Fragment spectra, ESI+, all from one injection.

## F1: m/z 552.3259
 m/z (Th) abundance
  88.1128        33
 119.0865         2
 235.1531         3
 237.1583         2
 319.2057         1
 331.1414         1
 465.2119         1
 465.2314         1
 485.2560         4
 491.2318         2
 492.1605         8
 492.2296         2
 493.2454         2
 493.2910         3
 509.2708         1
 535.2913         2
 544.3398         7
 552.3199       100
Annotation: By mass alone: 119.0865 C9H11+, 88.1128 C5H14N+. Retention 1.8 min.

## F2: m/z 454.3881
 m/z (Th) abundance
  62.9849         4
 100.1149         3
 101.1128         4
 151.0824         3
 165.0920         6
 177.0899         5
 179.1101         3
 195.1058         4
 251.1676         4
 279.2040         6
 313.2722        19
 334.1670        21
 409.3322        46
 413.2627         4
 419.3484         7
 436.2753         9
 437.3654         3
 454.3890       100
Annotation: Losses from the precursor: C2H7N to 409.3322. By mass alone: 165.0920 C10H13O2+. Retention 1.9 min.

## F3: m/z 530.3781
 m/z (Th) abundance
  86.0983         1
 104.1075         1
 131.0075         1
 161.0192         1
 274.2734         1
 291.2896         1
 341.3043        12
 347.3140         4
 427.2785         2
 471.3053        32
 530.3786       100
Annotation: Losses from the precursor: C3H9N to 471.3053. Formula candidates: C27H52N3O7+ (86% of fragment height). Retention 2.2 min.

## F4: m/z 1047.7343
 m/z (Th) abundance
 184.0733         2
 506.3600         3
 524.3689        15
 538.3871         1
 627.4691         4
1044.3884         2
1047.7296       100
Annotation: Composition C52H109N2O14P2+; not identified further. Retention 2.3 min.

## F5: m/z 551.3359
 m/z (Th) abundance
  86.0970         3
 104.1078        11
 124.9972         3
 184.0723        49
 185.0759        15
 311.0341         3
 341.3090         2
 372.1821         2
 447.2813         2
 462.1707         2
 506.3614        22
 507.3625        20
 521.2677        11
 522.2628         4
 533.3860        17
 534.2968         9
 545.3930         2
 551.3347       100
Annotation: By mass alone: 104.1078 C5H14NO+, 86.0970 C5H12N+. Often a marker: 104.1078 (choline); isomers are possible. Retention 2.4 min.

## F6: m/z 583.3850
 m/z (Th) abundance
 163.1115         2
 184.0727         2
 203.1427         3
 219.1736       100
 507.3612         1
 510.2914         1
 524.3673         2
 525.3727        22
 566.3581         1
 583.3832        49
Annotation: Ion formula probably C33H51N4O5+. Confidence 0.57. Retention 2.5 min.
Structure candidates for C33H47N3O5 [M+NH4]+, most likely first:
  CC(C)(C)c1cc(Cn2c(=O)[nH]c(=O)n(Cc3cc(C(C)(C)C)c(O)c(C(C)(C)C)c3)c2=O)cc(C(C)(C)C)c1O: 0.46
  not listed: 0.54

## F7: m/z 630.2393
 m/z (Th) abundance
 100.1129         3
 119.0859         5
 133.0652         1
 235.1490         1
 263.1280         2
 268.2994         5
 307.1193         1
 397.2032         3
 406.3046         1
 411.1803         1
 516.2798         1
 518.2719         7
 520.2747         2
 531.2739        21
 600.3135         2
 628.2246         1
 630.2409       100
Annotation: By mass alone: 119.0859 C9H11+, 100.1129 C6H14N+. Retention 2.5 min.

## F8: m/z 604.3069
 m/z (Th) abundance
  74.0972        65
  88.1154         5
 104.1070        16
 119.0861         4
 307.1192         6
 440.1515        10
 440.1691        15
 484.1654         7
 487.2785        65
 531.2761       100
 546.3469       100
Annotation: By mass alone: 104.1070 C5H14NO+, 74.0972 C4H12N+. Often a marker: 104.1070 (choline); isomers are possible. Retention 2.6 min.

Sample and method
Organism: Rattus norvegicus
Study design: Plasma metabolomics of rats selected for high or low response to training (HRT, LRT) or high or low intrinsic running capacity (HCR, LCR). Aged rats were trained or left untrained, and young, mature and old animals were compared.
Sample metadata: treatment: 8 weeks exercise training; method: RP LC-QTOF; strain: high responder to training (HRT); time: 106 week of age; material: plasma; sex: Female
Title: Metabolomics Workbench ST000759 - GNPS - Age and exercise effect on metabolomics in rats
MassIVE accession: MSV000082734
